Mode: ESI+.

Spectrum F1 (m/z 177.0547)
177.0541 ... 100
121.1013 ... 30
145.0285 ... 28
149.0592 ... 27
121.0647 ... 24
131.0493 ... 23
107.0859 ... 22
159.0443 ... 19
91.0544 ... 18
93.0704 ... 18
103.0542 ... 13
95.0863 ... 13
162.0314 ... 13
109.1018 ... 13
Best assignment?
Mass differences fit H2O to 159.0443, CO to 149.0592, CH4O to 145.0285, CH2O2 to 131.0493. Assigned ions: 149.0592 C9H9O2+, 145.0285 C9H5O2+, 131.0493 C9H7O+, 121.0647 C8H9O+. Composition C10H9O3+; not identified further. Estimated probability 0.96. The spectrum may be mixed. RT 0.2 min. Energy setting: 40.

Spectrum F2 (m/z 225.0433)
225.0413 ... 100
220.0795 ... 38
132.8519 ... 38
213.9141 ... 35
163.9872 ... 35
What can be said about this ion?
Likely inorganic or metal-containing ion. Estimated probability 0.65. The spectrum may be mixed. RT 0.2 min. Energy setting: 40.

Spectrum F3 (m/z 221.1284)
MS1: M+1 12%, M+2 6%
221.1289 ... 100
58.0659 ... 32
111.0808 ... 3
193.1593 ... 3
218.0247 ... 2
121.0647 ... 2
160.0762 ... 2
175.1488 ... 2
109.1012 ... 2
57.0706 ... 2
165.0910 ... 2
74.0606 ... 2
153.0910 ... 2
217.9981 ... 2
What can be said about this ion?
Main product ions: 121.0647 C8H9O+, 111.0808 C7H11O+, 58.0659 C3H8N+. C12H17N2O2+; most likely C12H16N2O2 as [M+H]+. No structure assigned. Estimated probability 0.88. RT 0.2 min. Energy setting: 40.
Ranked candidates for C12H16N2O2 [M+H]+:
- O=c1cccc2n1CC1CC2CN(CO)C1 (0.43)
- C[N+]1([O-])CC2CC(C1)c1cccc(=O)n1C2 (0.04)
- none of these (0.53)

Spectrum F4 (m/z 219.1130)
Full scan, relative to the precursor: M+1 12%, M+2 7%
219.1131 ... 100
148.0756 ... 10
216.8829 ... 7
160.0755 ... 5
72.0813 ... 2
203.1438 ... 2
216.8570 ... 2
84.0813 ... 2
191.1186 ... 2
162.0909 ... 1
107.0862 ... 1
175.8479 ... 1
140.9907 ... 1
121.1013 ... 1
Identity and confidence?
Mass differences fit CO to 191.1186. Main product ions: 160.0755 C10H10NO+, 148.0756 C9H10NO+, 72.0813 C4H10N+. Tentatively N-Formylcytisine, O=CN1CC2CC(C1)c1cccc(=O)n1C2 (C12H14N2O2, [M+H]+). Estimated probability 0.53. RT 0.2 min. Energy setting: 40.
Ranked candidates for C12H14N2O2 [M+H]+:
- N-Formylcytisine, O=CN1CC2CC(C1)c1cccc(=O)n1C2 (0.53)
- O=CN1CC2Cc3cccc(=O)n3C(C2)C1 (0.04)
- none of these (0.43)

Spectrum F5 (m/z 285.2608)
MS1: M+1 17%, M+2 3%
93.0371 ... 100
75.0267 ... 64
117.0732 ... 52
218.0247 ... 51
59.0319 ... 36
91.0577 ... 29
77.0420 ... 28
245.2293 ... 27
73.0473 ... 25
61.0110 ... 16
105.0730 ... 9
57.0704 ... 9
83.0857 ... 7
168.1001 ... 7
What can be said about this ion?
Low-mass fragments fit 83.0857 C6H11+, 57.0704 C4H9+. RT 0.2 min. Energy setting: 40.

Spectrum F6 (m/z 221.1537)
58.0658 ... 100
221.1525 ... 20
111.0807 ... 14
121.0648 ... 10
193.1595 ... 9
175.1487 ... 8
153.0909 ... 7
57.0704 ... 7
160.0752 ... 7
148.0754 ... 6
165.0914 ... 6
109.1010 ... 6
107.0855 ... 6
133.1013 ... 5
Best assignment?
Ion formula probably C14H21O2+. The spectrum may be mixed. RT 0.2 min. Energy setting: 40.

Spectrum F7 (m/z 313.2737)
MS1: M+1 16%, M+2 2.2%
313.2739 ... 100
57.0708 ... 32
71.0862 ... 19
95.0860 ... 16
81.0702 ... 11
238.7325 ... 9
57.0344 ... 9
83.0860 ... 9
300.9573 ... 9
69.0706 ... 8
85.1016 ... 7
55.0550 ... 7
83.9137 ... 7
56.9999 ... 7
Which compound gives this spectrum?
Assigned ions: 95.0860 C7H11+, 83.0860 C6H11+, 81.0702 C6H9+, 71.0862 C5H11+, 57.0708 C4H9+, 57.0344 C3H5O+. Likely the lipid MG 16:0 (C19H38O4, [M+H-H2O]+). Estimated probability 0.87. RT 0.2 min. Energy setting: 40.

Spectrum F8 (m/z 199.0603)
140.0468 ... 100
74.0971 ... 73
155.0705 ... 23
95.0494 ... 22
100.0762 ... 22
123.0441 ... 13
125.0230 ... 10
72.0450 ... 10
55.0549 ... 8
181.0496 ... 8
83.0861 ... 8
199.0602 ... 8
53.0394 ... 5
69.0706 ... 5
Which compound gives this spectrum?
Assigned ions: 181.0496 C9H9O4+, 155.0705 C8H11O3+, 125.0230 C6H5O3+, 123.0441 C7H7O2+, 95.0494 C6H7O+, 55.0549 C4H7+. [M+H]+ of C9H10O5, probably Syringic acid, COc1cc(C(=O)O)cc(OC)c1O. Class: Benzene and substituted derivatives. Estimated probability 0.76. The spectrum may be mixed. RT 0.2 min. Energy setting: 40.
Ranked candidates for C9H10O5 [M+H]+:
- Syringic acid, COc1cc(C(=O)O)cc(OC)c1O (0.76)
- 3-Hydroxy-4,5-dimethoxybenzoic acid, COc1cc(C(=O)O)cc(O)c1OC (0.05)
- none of these (0.19)

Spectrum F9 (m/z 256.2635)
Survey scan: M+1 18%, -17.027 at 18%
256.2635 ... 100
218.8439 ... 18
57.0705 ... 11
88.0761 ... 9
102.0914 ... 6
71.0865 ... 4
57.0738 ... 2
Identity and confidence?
Peaks explained: 102.0914 C5H12NO+, 88.0761 C4H10NO+, 57.0705 C4H9+. Composition C16H34NO+; not identified further. Estimated probability 0.99. RT 0.2 min. Energy setting: 40.

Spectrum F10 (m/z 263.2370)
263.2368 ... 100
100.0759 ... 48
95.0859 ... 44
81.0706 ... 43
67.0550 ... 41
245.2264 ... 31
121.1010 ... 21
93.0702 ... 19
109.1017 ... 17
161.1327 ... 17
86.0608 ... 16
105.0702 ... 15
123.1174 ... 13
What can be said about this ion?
Mass differences fit H2O to 245.2264. Fragment formulas: 95.0859 C7H11+, 81.0706 C6H9+. Composition C18H31O+; not identified further. Estimated probability 1.00. The spectrum may be mixed. RT 0.2 min. Energy setting: 40.

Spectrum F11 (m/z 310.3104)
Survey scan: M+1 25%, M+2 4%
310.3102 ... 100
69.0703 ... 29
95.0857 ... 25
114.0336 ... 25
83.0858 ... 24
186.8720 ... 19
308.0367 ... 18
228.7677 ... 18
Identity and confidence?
Fragment formulas: 95.0857 C7H11+, 83.0858 C6H11+, 69.0703 C5H9+. Composition C20H40NO+; not identified further. RT 0.3 min. Energy setting: 40.

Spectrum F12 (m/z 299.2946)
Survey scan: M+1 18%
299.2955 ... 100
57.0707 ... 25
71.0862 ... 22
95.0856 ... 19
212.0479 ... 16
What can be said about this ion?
Peaks explained: 95.0856 C7H11+, 71.0862 C5H11+, 57.0707 C4H9+. Tentatively the lipid FA 18:0 methyl ester (C19H38O2, [M+H]+). Estimated probability 0.62. RT 0.3 min. Energy setting: 40.

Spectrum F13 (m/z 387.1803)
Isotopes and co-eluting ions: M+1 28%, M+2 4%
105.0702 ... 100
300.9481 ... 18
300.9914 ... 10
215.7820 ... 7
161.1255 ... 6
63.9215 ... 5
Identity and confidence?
C22H27O6+; most likely C22H26O6 as [M+H]+. No structure assigned. A better scan would help confirm this. Estimated probability 0.76. RT 0.3 min. Energy setting: 40.
Ranked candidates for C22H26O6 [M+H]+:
- Cc1ccc(C2OC3COC(c4ccc(C)cc4)OC3C(C(O)CO)O2)cc1 (0.40)
- none of these (0.60)

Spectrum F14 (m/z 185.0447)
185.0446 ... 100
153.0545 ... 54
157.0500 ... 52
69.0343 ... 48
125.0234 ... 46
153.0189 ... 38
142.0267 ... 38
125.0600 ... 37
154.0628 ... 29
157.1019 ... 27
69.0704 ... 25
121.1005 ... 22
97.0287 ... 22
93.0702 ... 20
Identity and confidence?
Mass differences fit CO to 157.0500, CH4O to 153.0189, C2H4O2 to 125.0234. Assigned ions: 157.0500 C7H9O4+, 69.0343 C4H5O+. C8H9O5+; most likely C8H8O5 as [M+H]+. No structure assigned. Estimated probability 0.84. The spectrum may be mixed. RT 0.3 min. Energy setting: 40.
Ranked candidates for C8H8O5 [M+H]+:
- 2-hydroxy-3,5-dimethoxycyclohexa-2,5-diene-1,4-dione, COC1=CC(=O)C(O)=C(OC)C1=O (0.36)
- COC1=C(C)C(=O)C(O)=C(O)C1=O (0.06)
- Spinulosin, COC1=C(O)C(=O)C(C)=C(O)C1=O (0.04)
- none of these (0.54)

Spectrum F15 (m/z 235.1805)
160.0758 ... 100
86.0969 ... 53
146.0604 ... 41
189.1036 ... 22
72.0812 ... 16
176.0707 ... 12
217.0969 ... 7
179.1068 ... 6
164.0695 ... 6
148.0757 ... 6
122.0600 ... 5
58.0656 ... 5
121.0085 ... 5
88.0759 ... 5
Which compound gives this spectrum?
Peaks explained: 148.0757 C9H10NO+, 86.0969 C5H12N+, 72.0812 C4H10N+. Ion formula probably C14H23N2O+. The spectrum may be mixed. RT 0.3 min. Energy setting: 40.

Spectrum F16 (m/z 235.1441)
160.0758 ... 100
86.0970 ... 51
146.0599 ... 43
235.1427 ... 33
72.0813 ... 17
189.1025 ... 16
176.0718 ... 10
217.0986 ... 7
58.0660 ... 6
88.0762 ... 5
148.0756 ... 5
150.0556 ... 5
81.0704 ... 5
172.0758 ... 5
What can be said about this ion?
Assigned ions: 189.1025 C11H13N2O+, 176.0718 C10H10NO2+, 160.0758 C10H10NO+, 146.0599 C9H8NO+, 86.0970 C5H12N+, 72.0813 C4H10N+. Tentatively CC(O)CNCCc1c[nH]c2ccc(O)cc12 (C13H18N2O2, [M+H]+). Class: Indoles and derivatives. Estimated probability 0.53. The spectrum may be mixed. RT 0.3 min. Energy setting: 40.
Ranked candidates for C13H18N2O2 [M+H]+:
- CC(O)CNCCc1c[nH]c2ccc(O)cc12 (0.53)
- CC(CO)NCCc1c[nH]c2ccc(O)cc12 (0.04)
- none of these (0.43)

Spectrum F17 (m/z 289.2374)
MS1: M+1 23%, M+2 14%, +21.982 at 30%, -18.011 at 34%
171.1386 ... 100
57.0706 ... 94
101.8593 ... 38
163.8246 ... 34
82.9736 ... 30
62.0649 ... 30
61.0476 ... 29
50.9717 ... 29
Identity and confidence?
Fragment formulas: 171.1386 C10H19O2+, 57.0706 C4H9+. Ion formula probably C16H33O4+. Estimated probability 0.74. RT 0.3 min. Energy setting: 40.
Ranked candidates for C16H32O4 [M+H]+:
- 2-(2-butoxyethoxy)ethyl octanoate, CCCCCCCC(=O)OCCOCCOCCCC (0.20)
- 2-(2-butoxyethoxy)ethyl 2-ethyl-4-methylpentanoate, CCCCOCCOCCOC(=O)C(CC)CC(C)C (0.04)
- none of these (0.76)

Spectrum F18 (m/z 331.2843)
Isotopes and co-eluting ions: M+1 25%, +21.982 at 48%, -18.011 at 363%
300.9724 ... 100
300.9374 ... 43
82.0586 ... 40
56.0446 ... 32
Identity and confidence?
Ion formula probably C19H39O4+. This ion alone may not settle the call. Some main peaks are unassigned, so the spectrum may be mixed. RT 0.3 min. Energy setting: 40.

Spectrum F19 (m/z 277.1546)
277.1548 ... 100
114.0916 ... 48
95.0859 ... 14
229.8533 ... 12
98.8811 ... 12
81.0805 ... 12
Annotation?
Main product ions: 114.0916 C6H12NO+, 95.0859 C7H11+. Ion formula probably C15H21N2O3+. Estimated probability 0.57. The spectrum may be mixed. RT 0.3 min. Energy setting: 40.

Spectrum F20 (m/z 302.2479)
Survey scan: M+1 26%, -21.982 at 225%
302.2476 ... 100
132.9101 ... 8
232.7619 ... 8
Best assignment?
Ion formula probably C20H32NO+. A better scan would help confirm this. RT 0.3 min. Energy setting: 40.

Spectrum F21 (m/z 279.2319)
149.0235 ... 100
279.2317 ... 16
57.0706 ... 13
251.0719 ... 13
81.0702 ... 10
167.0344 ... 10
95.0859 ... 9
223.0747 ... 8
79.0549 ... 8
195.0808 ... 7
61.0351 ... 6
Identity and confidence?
Composition C18H31O2+; not identified further. A better scan would help confirm this. Some main peaks are unassigned, so the spectrum may be mixed. The spectrum may be mixed. RT 0.3 min. Energy setting: 40.

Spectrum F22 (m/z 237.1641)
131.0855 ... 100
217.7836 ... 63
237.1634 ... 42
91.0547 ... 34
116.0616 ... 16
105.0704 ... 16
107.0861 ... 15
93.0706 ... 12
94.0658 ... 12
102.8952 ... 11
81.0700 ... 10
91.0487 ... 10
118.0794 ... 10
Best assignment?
Ion formula probably C18H21+. Estimated probability 0.61. The spectrum may be mixed. RT 0.3 min. Energy setting: 40.

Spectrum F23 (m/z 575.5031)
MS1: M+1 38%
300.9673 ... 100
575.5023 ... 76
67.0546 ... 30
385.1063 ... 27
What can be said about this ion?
Ion formula probably C37H67O4+. A better scan would help confirm this. Some main peaks are unassigned, so the spectrum may be mixed. RT 0.3 min. Energy setting: 40.

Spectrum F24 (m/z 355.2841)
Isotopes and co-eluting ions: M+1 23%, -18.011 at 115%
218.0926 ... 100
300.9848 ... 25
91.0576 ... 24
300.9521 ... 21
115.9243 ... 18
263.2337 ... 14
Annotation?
Composition C21H39O4+; not identified further. A better scan would help confirm this. Some main peaks are unassigned, so the spectrum may be mixed. RT 0.3 min. Energy setting: 40.

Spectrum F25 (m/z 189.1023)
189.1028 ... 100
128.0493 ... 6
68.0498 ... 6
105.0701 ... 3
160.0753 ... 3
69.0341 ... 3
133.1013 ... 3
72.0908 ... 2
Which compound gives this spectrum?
Assigned ions: 160.0753 C10H10NO+, 133.1013 C10H13+, 128.0493 C9H6N+, 105.0701 C8H9+, 69.0341 C4H5O+, 68.0498 C4H6N+. Ion formula probably C11H13N2O+. May be an in-source fragment. Estimated probability 0.87. The spectrum may be mixed. RT 0.3 min. Energy setting: 40.

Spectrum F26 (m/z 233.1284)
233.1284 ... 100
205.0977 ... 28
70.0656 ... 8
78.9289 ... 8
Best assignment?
Mass differences fit C2H4 to 205.0977. Peaks explained: 205.0977 C11H13N2O2+, 70.0656 C4H8N+. Ion formula probably C13H17N2O2+. Estimated probability 0.87. The spectrum may be mixed. RT 0.3 min. Energy setting: 40.

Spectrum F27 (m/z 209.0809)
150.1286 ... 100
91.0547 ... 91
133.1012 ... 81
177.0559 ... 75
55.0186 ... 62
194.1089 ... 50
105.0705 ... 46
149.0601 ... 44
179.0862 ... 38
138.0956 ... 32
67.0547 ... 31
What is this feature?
Mass differences fit CH4O to 177.0559, C2H4O2 to 149.0601. Assigned ions: 177.0559 C10H9O3+, 91.0547 C7H7+, 55.0186 C3H3O+. Composition C11H13O4+; not identified further. Estimated probability 0.92. The spectrum may be mixed. RT 0.3 min. Energy setting: 40.
Ranked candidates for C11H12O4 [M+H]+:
- Sinapaldehyde, COc1cc(C=CC=O)cc(OC)c1O (0.06)
- Methyl ferulate, COC(=O)C=Cc1ccc(O)c(OC)c1 (0.05)
- none of these (0.89)

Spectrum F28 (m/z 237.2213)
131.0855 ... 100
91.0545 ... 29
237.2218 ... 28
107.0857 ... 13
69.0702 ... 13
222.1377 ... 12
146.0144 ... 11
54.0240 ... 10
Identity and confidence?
Ion formula probably C16H29O+. A better scan would help confirm this. The spectrum may be mixed. RT 0.3 min. Energy setting: 40.

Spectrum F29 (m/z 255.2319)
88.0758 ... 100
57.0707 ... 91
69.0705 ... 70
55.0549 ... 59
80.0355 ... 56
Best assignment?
Fragments: 69.0705 C5H9+, 57.0707 C4H9+, 55.0549 C4H7+. Composition C16H31O2+; not identified further. Estimated probability 0.94. The spectrum may be mixed. RT 0.3 min. Energy setting: 40.
Ranked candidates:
- Hexadecanoic acid, 8-hydroxy-, (S)-, CCCCCCCCC(O)CCCCCCC(=O)O as [M+H-H2O]+ (0.14)
- 9-hydroxyhexadecanoic acid, CCCCCCCC(O)CCCCCCCC(=O)O as [M+H-H2O]+ (0.06)
- 9E-Tetradecenyl acetate, CCCCC=CCCCCCCCCOC(C)=O as [M+H]+ (0.04)
- 10-hydroxypalmitic acid, CCCCCCC(O)CCCCCCCCC(=O)O as [M+H-H2O]+ (0.03)
- none of these (0.73)

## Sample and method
Source: Triticum aestivum
Mass spectrometer: Thermo Q Exactive HF-X Orbitrap
Method: positive polarity, C18
Strain: Zhoumai 22
Extract: 80% methanol
Material: grain
Run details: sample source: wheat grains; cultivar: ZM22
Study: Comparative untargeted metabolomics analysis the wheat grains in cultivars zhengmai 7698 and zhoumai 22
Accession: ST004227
